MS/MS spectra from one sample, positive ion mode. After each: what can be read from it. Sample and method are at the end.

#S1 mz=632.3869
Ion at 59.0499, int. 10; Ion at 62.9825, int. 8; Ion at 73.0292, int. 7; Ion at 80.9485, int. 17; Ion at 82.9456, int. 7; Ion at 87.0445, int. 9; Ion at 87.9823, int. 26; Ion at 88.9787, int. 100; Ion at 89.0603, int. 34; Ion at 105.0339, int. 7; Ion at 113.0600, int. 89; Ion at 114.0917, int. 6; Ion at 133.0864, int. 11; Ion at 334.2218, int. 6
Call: Small ions: 89.0603 C4H9O2+, 87.0445 C4H7O2+, 73.0292 C3H5O2+, 59.0499 C3H7O+. RT 135 s.

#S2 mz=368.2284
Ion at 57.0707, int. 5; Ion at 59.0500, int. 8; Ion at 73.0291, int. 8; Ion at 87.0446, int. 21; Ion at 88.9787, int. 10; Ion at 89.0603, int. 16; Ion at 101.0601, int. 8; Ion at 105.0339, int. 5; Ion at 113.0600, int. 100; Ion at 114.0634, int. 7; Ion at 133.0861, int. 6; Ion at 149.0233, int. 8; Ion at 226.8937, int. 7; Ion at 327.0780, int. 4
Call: C16H34NO8+; most likely C16H30O8 as [M+NH4]+. No structure assigned. Confidence 0.79. RT 136 s.
Assigned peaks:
- 113.0600 C6H9O2+
- 105.0339 C7H5O+
- 101.0601 C5H9O2+
- 89.0603 C4H9O2+
- 87.0446 C4H7O2+
- 73.0291 C3H5O2+
- 59.0500 C3H7O+
- 57.0707 C4H9+
Structure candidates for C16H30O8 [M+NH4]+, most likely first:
- C=C(C)C(=O)OCCOCCOCCOCCOCCOCCO 0.24
- not listed 0.76

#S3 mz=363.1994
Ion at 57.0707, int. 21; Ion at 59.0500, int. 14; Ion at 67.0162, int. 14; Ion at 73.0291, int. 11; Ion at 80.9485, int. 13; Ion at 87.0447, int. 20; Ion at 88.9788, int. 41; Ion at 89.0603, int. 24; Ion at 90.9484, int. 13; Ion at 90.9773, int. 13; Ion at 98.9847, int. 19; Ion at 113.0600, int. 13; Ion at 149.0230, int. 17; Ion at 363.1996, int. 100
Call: Best ion formula, uncertain: C15H32NaO8+. Another ion of the same compound would help confirm this. RT 136 s.

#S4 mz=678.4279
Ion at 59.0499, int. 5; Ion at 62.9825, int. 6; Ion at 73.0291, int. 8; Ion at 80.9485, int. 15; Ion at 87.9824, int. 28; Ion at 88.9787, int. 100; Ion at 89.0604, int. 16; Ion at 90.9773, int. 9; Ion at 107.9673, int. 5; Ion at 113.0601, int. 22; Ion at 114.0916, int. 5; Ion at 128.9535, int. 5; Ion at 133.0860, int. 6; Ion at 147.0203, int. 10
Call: Small ions: 89.0604 C4H9O2+, 73.0291 C3H5O2+. RT 137 s.

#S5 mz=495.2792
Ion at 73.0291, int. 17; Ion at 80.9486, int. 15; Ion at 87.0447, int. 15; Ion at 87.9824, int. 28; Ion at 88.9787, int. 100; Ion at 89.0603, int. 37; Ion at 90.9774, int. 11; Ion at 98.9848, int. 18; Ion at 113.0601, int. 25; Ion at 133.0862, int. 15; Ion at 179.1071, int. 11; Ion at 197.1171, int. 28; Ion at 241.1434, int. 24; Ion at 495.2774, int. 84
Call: C21H44NaO11+; most likely C21H44O11 as [M+Na]+. No structure assigned. Another ion of the same compound would help confirm this. Confidence 0.75. RT 138 s.
Assigned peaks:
- 495.2774 C21H44NaO11+ precursor
- 179.1071 C11H15O2+
- 113.0601 C6H9O2+
- 89.0603 C4H9O2+
- 87.0447 C4H7O2+
- 73.0291 C3H5O2+

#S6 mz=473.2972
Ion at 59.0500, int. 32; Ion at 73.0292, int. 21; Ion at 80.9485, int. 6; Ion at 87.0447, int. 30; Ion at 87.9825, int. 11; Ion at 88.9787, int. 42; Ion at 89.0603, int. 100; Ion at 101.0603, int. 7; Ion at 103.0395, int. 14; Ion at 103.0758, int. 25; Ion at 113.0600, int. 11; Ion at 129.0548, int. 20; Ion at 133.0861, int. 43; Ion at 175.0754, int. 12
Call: Best ion formula, uncertain: C21H45O11+. Another ion of the same compound would help confirm this. Confidence 0.72. RT 139 s.
Assigned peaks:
- 175.0754 C11H11O2+
- 129.0548 C6H9O3+
- 113.0600 C6H9O2+
- 103.0758 C5H11O2+
- 103.0395 C4H7O3+
- 101.0603 C5H9O2+
- 89.0603 C4H9O2+
- 87.0447 C4H7O2+
- 73.0292 C3H5O2+
- 59.0500 C3H7O+

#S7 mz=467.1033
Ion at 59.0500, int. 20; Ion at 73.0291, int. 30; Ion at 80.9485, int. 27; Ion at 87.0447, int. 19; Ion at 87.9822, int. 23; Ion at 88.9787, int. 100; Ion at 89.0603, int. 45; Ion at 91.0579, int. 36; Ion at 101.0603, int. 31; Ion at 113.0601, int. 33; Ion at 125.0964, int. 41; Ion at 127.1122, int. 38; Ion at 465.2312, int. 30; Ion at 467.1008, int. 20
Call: Small ions: 89.0603 C4H9O2+, 87.0447 C4H7O2+, 73.0291 C3H5O2+, 59.0500 C3H7O+. RT 139 s.

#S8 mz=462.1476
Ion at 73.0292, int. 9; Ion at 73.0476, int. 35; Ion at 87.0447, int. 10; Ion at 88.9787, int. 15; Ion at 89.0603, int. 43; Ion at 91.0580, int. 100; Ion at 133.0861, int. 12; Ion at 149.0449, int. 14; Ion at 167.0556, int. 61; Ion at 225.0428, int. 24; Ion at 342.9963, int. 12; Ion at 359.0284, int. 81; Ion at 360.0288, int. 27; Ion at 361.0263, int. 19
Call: Reads as siloxane background ion. Confidence 0.95. RT 139 s.

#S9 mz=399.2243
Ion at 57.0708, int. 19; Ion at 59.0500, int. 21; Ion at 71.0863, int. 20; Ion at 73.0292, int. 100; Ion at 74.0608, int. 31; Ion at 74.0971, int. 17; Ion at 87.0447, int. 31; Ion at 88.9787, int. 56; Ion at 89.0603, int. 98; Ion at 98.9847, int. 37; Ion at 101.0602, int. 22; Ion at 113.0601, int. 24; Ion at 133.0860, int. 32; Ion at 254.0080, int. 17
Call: Small ions: 89.0603 C4H9O2+, 87.0447 C4H7O2+, 74.0971 C4H12N+, 74.0608 C3H8NO+, 73.0292 C3H5O2+, 71.0863 C5H11+, 59.0500 C3H7O+, 57.0708 C4H9+. RT 140 s.

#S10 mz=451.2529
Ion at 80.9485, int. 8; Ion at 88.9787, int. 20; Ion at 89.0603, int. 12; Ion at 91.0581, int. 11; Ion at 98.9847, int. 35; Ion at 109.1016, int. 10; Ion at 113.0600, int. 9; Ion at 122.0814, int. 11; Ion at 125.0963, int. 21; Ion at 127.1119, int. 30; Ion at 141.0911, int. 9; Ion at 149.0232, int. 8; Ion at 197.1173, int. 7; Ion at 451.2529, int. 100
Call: Small ions: 122.0814 C4H12NO3+, 89.0603 C4H9O2+. RT 142 s.

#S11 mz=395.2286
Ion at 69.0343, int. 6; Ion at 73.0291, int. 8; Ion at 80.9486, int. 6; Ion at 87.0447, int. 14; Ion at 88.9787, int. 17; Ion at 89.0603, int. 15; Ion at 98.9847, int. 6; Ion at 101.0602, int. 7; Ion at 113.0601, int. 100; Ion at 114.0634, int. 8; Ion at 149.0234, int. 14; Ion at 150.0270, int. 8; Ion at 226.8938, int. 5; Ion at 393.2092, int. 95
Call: C18H35O9+; most likely C18H34O9 as [M+H]+. No structure assigned. Confidence 0.85. RT 143 s.
Assigned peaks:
- 113.0601 C6H9O2+
- 101.0602 C5H9O2+
- 89.0603 C4H9O2+
- 87.0447 C4H7O2+
- 73.0291 C3H5O2+
- 69.0343 C4H5O+
Structure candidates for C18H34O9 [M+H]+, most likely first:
- C=C(C)C(=O)OCCOCCOCCOCCOCCOCCOCCO 0.50
- not listed 0.50

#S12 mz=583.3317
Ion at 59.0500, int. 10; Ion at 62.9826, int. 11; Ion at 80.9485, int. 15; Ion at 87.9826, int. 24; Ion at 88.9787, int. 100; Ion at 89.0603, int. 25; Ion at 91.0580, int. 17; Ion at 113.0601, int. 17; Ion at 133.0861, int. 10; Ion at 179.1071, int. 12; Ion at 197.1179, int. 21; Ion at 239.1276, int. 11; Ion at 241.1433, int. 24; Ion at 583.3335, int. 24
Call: Small ions: 89.0603 C4H9O2+, 59.0500 C3H7O+. RT 143 s.

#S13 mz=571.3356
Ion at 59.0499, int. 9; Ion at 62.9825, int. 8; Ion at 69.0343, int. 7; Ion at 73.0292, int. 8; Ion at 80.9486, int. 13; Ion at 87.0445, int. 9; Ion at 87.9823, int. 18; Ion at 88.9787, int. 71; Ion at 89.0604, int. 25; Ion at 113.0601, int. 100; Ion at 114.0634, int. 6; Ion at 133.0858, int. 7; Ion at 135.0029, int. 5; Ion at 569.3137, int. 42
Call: Small ions: 89.0604 C4H9O2+, 87.0445 C4H7O2+, 73.0292 C3H5O2+, 59.0499 C3H7O+. RT 144 s.

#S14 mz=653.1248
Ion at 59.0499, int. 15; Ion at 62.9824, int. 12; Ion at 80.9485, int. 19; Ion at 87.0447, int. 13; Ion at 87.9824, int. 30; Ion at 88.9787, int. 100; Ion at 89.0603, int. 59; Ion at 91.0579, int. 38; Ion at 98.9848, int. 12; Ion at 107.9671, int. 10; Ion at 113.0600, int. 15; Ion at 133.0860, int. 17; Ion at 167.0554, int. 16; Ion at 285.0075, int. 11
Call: Small ions: 89.0603 C4H9O2+, 87.0447 C4H7O2+, 59.0499 C3H7O+. RT 144 s.

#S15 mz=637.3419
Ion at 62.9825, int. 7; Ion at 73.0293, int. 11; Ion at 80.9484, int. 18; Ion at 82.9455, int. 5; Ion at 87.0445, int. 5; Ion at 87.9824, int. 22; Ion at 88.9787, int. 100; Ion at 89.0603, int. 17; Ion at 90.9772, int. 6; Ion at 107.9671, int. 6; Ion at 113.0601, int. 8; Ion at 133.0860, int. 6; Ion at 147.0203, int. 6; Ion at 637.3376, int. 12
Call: Small ions: 89.0603 C4H9O2+, 87.0445 C4H7O2+, 73.0293 C3H5O2+. RT 144 s.

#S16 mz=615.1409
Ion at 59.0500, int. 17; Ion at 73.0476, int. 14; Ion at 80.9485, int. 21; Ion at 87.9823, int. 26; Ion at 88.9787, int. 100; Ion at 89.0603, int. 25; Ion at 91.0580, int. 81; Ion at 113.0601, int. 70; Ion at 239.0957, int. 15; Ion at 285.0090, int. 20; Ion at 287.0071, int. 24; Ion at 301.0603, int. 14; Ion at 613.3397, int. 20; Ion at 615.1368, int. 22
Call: Small ions: 89.0603 C4H9O2+, 59.0500 C3H7O+. RT 145 s.

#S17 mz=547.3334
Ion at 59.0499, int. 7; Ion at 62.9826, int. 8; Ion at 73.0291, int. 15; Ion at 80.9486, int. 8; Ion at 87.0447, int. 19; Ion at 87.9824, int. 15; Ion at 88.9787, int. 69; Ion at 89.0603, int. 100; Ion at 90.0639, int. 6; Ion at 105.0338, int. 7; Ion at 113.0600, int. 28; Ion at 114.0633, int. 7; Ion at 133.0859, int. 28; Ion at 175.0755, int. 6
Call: Small ions: 89.0603 C4H9O2+, 87.0447 C4H7O2+, 73.0291 C3H5O2+, 59.0499 C3H7O+. RT 145 s.

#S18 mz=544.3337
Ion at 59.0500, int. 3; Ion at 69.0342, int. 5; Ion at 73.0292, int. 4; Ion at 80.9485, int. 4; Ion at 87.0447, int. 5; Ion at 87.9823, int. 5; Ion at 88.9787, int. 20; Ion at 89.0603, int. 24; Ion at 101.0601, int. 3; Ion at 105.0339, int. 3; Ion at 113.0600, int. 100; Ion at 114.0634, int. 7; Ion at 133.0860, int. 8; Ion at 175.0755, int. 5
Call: C24H50NO12+; most likely C24H46O12 as [M+NH4]+. No structure assigned. Confidence 0.75. RT 145 s.
Assigned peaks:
- 175.0755 C11H11O2+
- 113.0600 C6H9O2+
- 89.0603 C4H9O2+
- 87.0447 C4H7O2+
- 69.0342 C4H5O+
Structure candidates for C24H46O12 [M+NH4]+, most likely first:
- C=C(C)C(=O)OCCOCCOCCOCCOCCOCCOCCOCCOCCOCCO 0.40
- C#COCCOCCOCCOCCOCCOCCOCCOCCOCCOCCOCCO 0.07
- not listed 0.53

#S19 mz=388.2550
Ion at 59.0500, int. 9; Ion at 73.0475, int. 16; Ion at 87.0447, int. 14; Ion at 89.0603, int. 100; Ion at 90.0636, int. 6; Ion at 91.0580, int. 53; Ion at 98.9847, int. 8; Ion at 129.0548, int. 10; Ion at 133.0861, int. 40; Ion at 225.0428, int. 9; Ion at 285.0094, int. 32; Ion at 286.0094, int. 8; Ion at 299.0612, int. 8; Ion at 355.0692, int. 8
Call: [M+NH4]+ of C16H34O9; a weak lead is Octaethylene glycol, OCCOCCOCCOCCOCCOCCOCCOCCO or something close to it. Confidence 0.67. RT 145 s.
Assigned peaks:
- 129.0548 C6H9O3+
- 89.0603 C4H9O2+
- 87.0447 C4H7O2+
- 59.0500 C3H7O+
Structure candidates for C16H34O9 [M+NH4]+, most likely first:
- Octaethylene glycol, OCCOCCOCCOCCOCCOCCOCCOCCO 0.29
- not listed 0.71

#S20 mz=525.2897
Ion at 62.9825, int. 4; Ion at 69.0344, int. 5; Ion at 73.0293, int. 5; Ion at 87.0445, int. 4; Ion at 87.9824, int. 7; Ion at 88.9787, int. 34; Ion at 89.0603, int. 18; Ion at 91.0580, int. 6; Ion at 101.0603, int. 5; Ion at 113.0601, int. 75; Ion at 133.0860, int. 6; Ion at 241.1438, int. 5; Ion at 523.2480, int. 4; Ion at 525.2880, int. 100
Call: C24H45O12+; most likely C24H44O12 as [M+H]+. No structure assigned. Confidence 0.72. RT 146 s.
Assigned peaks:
- 525.2880 C24H45O12+ precursor
- 241.1438 C13H21O4+
- 113.0601 C6H9O2+
- 101.0603 C5H9O2+
- 89.0603 C4H9O2+
- 87.0445 C4H7O2+
- 73.0293 C3H5O2+
- 69.0344 C4H5O+

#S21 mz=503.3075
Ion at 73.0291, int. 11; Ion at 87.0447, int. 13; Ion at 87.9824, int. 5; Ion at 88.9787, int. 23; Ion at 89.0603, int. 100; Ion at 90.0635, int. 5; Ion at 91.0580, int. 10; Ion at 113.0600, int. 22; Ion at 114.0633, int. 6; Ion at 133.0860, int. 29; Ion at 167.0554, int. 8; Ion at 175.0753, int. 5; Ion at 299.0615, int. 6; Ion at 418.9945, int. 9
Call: [M+H]+ of C22H46O12; a weak lead is undecaethylene glycol, OCCOCCOCCOCCOCCOCCOCCOCCOCCOCCOCCO or something close to it. Confidence 0.59. RT 146 s.
Assigned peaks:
- 175.0753 C11H11O2+
- 167.0554 C5H11O6+
- 113.0600 C6H9O2+
- 89.0603 C4H9O2+
- 87.0447 C4H7O2+
- 73.0291 C3H5O2+
Structure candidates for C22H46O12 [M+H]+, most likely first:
- undecaethylene glycol, OCCOCCOCCOCCOCCOCCOCCOCCOCCOCCOCCO 0.27
- not listed 0.73

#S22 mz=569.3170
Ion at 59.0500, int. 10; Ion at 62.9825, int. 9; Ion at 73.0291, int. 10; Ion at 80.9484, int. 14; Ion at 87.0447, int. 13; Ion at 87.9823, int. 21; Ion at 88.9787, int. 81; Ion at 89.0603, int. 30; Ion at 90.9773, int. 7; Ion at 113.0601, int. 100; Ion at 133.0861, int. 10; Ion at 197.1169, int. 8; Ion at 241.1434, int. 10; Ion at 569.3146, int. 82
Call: Best ion formula, uncertain: C26H49O13+. Confidence 0.56. RT 146 s.
Assigned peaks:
- 569.3146 C26H49O13+ precursor
- 241.1434 C13H21O4+
- 197.1169 C11H17O3+
- 113.0601 C6H9O2+
- 89.0603 C4H9O2+
- 87.0447 C4H7O2+
- 73.0291 C3H5O2+
- 59.0500 C3H7O+

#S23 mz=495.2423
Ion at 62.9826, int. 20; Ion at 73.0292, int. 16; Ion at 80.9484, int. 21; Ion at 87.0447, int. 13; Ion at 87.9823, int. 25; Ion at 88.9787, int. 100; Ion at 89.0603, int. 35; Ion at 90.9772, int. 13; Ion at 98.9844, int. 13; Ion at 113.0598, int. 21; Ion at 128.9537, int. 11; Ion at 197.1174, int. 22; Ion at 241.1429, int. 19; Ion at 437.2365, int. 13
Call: Small ions: 89.0603 C4H9O2+, 87.0447 C4H7O2+, 73.0292 C3H5O2+. RT 147 s.

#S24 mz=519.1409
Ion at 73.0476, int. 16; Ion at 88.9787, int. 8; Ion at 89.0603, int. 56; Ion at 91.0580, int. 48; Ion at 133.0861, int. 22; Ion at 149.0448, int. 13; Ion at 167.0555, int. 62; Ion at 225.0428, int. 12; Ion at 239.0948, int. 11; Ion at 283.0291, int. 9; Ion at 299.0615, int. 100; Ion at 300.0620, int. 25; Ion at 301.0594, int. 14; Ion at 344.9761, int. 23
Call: Reads as siloxane background ion. Confidence 0.95. RT 147 s.

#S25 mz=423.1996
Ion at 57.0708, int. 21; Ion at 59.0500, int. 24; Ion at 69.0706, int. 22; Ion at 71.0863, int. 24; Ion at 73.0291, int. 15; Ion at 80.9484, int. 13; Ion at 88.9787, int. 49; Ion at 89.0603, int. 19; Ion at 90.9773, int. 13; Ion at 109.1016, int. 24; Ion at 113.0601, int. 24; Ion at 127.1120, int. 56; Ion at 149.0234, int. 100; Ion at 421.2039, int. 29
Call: Small ions: 89.0603 C4H9O2+, 73.0291 C3H5O2+, 71.0863 C5H11+, 69.0706 C5H9+, 59.0500 C3H7O+, 57.0708 C4H9+. RT 149 s.

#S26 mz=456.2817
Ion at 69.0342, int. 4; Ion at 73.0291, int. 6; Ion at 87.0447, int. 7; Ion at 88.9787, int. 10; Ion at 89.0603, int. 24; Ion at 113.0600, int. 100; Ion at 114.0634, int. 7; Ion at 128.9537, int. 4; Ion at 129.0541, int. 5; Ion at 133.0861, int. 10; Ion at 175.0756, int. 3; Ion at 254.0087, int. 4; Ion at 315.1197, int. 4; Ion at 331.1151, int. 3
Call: [M+NH4]+ of C20H38O10; a weak lead is C=C(C)C(=O)OCCOCCOCCOCCOCCOCCOCCOCCO or something close to it. Confidence 0.50. RT 151 s.
Assigned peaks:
- 129.0541 C6H9O3+
- 113.0600 C6H9O2+
- 89.0603 C4H9O2+
- 87.0447 C4H7O2+
- 73.0291 C3H5O2+
Structure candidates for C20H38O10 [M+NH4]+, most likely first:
- C=C(C)C(=O)OCCOCCOCCOCCOCCOCCOCCOCCO 0.36
- C#COCCOCCOCCOCCOCCOCCOCCOCCOCCO 0.04
- not listed 0.60

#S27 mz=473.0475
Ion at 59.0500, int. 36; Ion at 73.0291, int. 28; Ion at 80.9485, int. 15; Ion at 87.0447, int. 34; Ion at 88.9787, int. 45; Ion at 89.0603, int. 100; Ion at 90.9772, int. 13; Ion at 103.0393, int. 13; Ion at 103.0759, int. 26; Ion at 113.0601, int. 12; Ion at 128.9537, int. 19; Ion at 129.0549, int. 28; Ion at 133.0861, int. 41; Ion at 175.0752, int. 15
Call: Best ion formula, uncertain: C20H18KO11+. Confidence 0.54. RT 154 s.
Assigned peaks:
- 175.0752 C11H11O2+
- 129.0549 C6H9O3+
- 113.0601 C6H9O2+
- 103.0759 C5H11O2+
- 103.0393 C4H7O3+
- 89.0603 C4H9O2+
- 88.9787 C4H2K+
- 87.0447 C4H7O2+
- 73.0291 C3H5O2+
- 59.0500 C3H7O+

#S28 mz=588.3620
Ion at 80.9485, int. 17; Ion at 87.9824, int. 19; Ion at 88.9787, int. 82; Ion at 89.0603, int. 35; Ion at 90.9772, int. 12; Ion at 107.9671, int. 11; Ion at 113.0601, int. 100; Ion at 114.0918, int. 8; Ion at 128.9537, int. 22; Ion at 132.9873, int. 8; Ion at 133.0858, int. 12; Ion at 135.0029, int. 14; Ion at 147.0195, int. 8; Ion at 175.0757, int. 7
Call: Small ions: 89.0603 C4H9O2+. RT 155 s.

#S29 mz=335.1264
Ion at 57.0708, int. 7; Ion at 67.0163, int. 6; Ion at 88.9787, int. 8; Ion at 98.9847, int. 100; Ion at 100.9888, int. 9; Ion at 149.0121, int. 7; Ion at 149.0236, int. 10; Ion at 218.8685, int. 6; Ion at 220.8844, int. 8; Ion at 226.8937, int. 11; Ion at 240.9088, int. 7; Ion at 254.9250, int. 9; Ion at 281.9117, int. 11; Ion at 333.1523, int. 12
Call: Small ions: 57.0708 C4H9+. RT 155 s.

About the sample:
Source: Theonella swinhoei
Instrument: Q Exactive
Strain: yellow chemotype
Title: Theonella swinhoei (yellow chemotype) and Entotheonella enriched cell fractions
